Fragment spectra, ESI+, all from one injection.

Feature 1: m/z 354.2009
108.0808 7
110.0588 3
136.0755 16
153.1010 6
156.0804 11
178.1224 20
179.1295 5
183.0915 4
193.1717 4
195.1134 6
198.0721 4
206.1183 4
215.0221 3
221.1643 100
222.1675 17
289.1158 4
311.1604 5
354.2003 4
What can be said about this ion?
Best ion formula, uncertain: C17H28N3O5+. Estimated probability 0.73. RT 2.3 min.
Peak assignments: 354.2003 precursor; 311.1604 C15H23N2O5+ loss of C2H5N; 221.1643 C13H21N2O+; 195.1134 C10H15N2O2+; 183.0915 C12H11N2+; 178.1224 C11H16NO+; 156.0804 C11H10N+; 136.0755 C8H10NO+; 108.0808 C7H10N+

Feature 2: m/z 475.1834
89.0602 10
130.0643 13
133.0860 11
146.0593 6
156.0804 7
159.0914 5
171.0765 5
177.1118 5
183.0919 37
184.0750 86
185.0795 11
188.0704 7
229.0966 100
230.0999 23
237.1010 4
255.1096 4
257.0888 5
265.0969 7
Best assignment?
Fragments with one fitting formula: 156.0804 C11H10N+, 133.0860 C6H13O3+. Formula: undetermined. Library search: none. RT 3.1 min.

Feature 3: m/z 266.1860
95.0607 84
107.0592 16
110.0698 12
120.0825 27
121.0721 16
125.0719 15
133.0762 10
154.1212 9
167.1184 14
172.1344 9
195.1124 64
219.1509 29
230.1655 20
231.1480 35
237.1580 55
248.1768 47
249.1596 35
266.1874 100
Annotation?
Precursor loses NH3 to 249.1596, H2O + NH3 to 231.1480, 2 H2O to 230.1655. Fragments with one fitting formula: 133.0762 C8H9N2+, 95.0607 C5H7N2+. Formula: undetermined. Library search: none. RT 0.5 min.

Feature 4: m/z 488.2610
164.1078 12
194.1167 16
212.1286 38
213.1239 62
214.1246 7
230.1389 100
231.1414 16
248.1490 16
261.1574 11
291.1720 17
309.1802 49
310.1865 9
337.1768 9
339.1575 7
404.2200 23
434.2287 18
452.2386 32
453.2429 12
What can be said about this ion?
C22H38N3O9+; most likely C22H37N3O9 as [M+H]+. No structure assigned. Estimated probability 0.82. RT 0.7 min.
Ranked candidates for C22H37N3O9 [M+H]+: CC(C)CC(NCC(=O)C(O)C(O)C(O)CO)C(=O)N1CCCC1C(=O)N1CCCC1C(=O)O (in silico) 0.09; CCC(C)C(NCC(=O)C(O)C(O)C(O)CO)C(=O)N1CCCC1C(=O)N1CCCC1C(=O)O (in silico) 0.05; something else 0.86
Peak assignments: 452.2386 C22H34N3O7+ loss of 2 H2O; 434.2287 C22H32N3O6+ loss of 3 H2O; 309.1802 C16H25N2O4+; 291.1720 C19H21N3+•; 248.1490 C11H22NO5+; 230.1389 C11H20NO4+; 213.1239 C10H17N2O3+; 212.1286 C11H18NO3+; 194.1167 C11H16NO2+; 164.1078 C10H14NO+

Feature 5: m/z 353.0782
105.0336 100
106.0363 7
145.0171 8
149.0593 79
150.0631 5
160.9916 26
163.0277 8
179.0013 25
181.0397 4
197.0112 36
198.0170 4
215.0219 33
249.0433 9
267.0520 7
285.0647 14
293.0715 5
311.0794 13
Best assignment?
[M+K]+ of C18H18O5, probably Diethylene glycol dibenzoate, O=C(OCCOCCOC(=O)c1ccccc1)c1ccccc1. Estimated probability 0.87. RT 6.0 min.
Ranked candidates for C18H18O5 [M+K]+: Diethylene glycol dibenzoate, O=C(OCCOCCOC(=O)c1ccccc1)c1ccccc1 0.87; something else 0.13
Peak assignments: 149.0593 C9H9O2+ (*CCOC(=O)c1ccccc1); 105.0336 C7H5O+ benzoyl

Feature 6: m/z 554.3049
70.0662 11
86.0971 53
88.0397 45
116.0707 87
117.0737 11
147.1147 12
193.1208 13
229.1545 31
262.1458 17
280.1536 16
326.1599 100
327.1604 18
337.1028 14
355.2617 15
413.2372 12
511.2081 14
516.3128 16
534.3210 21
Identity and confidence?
Fragments with one fitting formula: 116.0707 C5H10NO2+, 88.0397 C3H6NO2+. Formula: undetermined. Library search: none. RT 5.1 min.

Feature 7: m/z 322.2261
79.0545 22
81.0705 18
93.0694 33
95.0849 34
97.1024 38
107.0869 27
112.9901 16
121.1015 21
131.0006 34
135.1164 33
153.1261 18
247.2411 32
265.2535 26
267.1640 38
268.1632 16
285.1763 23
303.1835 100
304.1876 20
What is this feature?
Fragments with one fitting formula: 135.1164 C10H15+, 93.0694 C7H9+, 79.0545 C6H7+. Formula: undetermined. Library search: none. RT 7.1 min.

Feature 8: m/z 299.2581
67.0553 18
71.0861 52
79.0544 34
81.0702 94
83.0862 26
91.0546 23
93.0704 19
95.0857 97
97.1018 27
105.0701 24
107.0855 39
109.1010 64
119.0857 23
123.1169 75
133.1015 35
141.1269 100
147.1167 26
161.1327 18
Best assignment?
[M+H]+ of C18H34O3; best candidate, uncertain: 10-Oxooctadecanoic acid, CCCCCCCCC(=O)CCCCCCCCC(=O)O. Estimated probability 0.65. RT 7.3 min.
Ranked candidates for C18H34O3 [M+H]+: 10-Oxooctadecanoic acid, CCCCCCCCC(=O)CCCCCCCCC(=O)O 0.65; something else 0.35
Peak assignments: 161.1327 C12H17+; 147.1167 C11H15+; 141.1269 C9H17O+; 133.1015 C10H13+; 123.1169 C9H15+; 119.0857 C9H11+; 109.1010 C8H13+; 107.0855 C8H11+; 105.0701 C8H9+; 97.1018 C7H13+; 95.0857 C7H11+; 93.0704 C7H9+; 91.0546 C7H7+; 83.0862 C6H11+; 81.0702 C6H9+; 79.0544 C6H7+; 71.0861 C5H11+

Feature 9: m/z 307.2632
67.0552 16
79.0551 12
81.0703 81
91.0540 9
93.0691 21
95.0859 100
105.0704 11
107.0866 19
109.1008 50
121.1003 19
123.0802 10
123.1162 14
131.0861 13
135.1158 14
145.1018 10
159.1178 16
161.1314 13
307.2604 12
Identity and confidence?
C20H35O2+; most likely C20H34O2 as [M+H]+. No structure assigned. Estimated probability 0.94. RT 8.2 min.
Peak assignments: 307.2604 precursor; 161.1314 C12H17+; 145.1018 C11H13+; 135.1158 C10H15+; 131.0861 C10H11+; 123.1162 C9H15+; 123.0802 C8H11O+; 121.1003 C9H13+; 109.1008 C8H13+; 105.0704 C8H9+; 95.0859 C7H11+; 93.0691 C7H9+; 91.0540 C7H7+; 81.0703 C6H9+; 79.0551 C6H7+

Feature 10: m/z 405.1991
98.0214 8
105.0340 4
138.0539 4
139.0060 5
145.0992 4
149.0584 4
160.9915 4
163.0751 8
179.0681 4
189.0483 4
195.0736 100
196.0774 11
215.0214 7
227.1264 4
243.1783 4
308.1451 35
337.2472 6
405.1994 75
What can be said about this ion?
C19H30N2NaO6+; most likely C19H30N2O6 as [M+Na]+. No structure assigned. Another ion of the same compound would help confirm this. Estimated probability 0.83. RT 4.7 min.
Peak assignments: 405.1994 precursor; 195.0736 C7H12N2NaO3+; 163.0751 C10H11O2+; 138.0539 C7H8NO2+; 105.0340 C7H5O+; 98.0214 C2H5NNaO2+

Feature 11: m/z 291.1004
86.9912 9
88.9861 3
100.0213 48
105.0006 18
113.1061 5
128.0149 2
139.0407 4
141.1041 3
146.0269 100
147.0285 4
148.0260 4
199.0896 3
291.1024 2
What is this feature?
C11H19N2O5S+; most likely C11H18N2O5S as [M+H]+. No structure assigned. Estimated probability 0.81. RT 2.5 min.
Ranked candidates for C11H18N2O5S [M+H]+: CC(C)C(NC(=O)C1(C)NC(C(=O)O)CS1)C(=O)O (in silico) 0.17; CC(C)C(NC(=O)C1CSCC(C(=O)O)N1)C(=O)O (in silico) 0.03; something else 0.80
Peak assignments: 291.1024 precursor; 146.0269 C5H8NO2S+; 105.0006 C3H5O2S+; 100.0213 C4H6NS+

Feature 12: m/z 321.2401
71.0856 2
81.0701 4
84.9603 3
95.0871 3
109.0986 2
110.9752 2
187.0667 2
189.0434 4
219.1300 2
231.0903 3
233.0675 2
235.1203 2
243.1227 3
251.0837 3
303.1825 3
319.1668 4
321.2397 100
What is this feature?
Ion formula C18H34NaO3+; adduct and structure open. Another ion of the same compound would help confirm this. RT 7.3 min.

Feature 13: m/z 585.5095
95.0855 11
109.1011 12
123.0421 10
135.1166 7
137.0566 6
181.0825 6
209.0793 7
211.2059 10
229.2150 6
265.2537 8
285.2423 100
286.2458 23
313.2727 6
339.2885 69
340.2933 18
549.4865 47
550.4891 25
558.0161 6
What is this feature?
Best ion formula, uncertain: C35H69O6+. RT 10.2 min.
Peak assignments: 549.4865 C35H65O4+ loss of 2 H2O; 339.2885 C21H39O3+; 313.2727 C19H37O3+; 285.2423 C17H33O3+; 229.2150 C14H29O2+; 211.2059 C14H27O+; 135.1166 C10H15+; 109.1011 C8H13+; 95.0855 C7H11+

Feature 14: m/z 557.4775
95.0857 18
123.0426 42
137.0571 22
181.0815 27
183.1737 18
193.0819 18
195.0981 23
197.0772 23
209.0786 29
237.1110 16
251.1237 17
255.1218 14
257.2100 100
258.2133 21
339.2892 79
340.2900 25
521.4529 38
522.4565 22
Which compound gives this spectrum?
Fragments with one fitting formula: 95.0857 C7H11+. Formula: undetermined. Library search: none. RT 9.7 min.

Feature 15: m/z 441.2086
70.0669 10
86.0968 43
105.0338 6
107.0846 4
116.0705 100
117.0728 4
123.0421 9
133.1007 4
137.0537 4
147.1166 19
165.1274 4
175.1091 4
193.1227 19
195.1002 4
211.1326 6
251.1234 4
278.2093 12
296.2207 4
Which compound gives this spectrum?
Fragments with one fitting formula: 147.1166 C11H15+, 116.0705 C5H10NO2+, 86.0968 C5H12N+. Often a marker: 86.0968 (leucine or isoleucine immonium); isomers are possible. Formula: undetermined. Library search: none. RT 5.4 min.

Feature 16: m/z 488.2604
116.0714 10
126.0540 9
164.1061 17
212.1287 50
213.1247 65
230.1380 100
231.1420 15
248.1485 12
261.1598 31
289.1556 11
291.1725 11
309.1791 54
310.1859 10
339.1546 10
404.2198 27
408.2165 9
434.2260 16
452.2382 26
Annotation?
C22H38N3O9+; most likely C22H37N3O9 as [M+H]+. No structure assigned. Estimated probability 0.82. RT 1.2 min.
Ranked candidates for C22H37N3O9 [M+H]+: CC(C)CC(NCC(=O)C(O)C(O)C(O)CO)C(=O)N1CCCC1C(=O)N1CCCC1C(=O)O (in silico) 0.09; CCC(C)C(NCC(=O)C(O)C(O)C(O)CO)C(=O)N1CCCC1C(=O)N1CCCC1C(=O)O (in silico) 0.05; something else 0.86
Peak assignments: 452.2382 C22H34N3O7+ loss of 2 H2O; 434.2260 C19H34N2O9+•; 339.1546 C16H23N2O6+; 310.1859 C13H28NO7+; 291.1725 C19H21N3+•; 261.1598 C15H21N2O2+; 248.1485 C11H22NO5+; 230.1380 C11H20NO4+; 212.1287 C11H18NO3+; 164.1061 C10H14NO+; 126.0540 C6H8NO2+; 116.0714 C5H10NO2+

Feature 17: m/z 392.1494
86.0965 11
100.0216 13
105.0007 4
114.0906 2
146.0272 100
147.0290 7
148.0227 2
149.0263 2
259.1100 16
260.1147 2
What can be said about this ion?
Best ion formula, uncertain: C15H26N3O7S+. Estimated probability 0.51. RT 2.6 min.
Peak assignments: 259.1100 C11H19N2O3S+; 146.0272 C5H8NO2S+; 100.0216 C4H6NS+; 86.0965 C5H12N+

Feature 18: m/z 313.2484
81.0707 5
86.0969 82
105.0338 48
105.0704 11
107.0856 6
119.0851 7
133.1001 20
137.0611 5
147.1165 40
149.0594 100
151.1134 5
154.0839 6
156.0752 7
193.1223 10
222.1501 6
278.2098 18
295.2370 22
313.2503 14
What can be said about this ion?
Precursor loses H2O to 295.2370. Fragments with one fitting formula: 147.1165 C11H15+, 119.0851 C9H11+, 107.0856 C8H11+. Formula: undetermined. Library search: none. RT 4.1 min.

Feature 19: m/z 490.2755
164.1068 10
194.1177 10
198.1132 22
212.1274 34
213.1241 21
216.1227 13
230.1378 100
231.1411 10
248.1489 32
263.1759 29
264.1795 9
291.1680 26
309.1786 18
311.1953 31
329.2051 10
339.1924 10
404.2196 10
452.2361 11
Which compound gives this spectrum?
C22H40N3O9+; most likely C22H39N3O9 as [M+H]+. No structure assigned. Estimated probability 0.87. RT 2.3 min.
Peak assignments: 311.1953 C16H27N2O4+; 263.1759 C15H23N2O2+; 248.1489 C11H22NO5+; 230.1378 C11H20NO4+; 216.1227 C10H18NO4+; 213.1241 C10H17N2O3+; 212.1274 C11H18NO3+; 198.1132 C10H16NO3+; 194.1177 C11H16NO2+; 164.1068 C10H14NO+

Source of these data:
Source: Homo sapiens
Instrument: maXis
This injection: method: C18 RP-UHPLC, positive mode, Bruker maXis; clinical group: preterm infant; material: infant stool
Project: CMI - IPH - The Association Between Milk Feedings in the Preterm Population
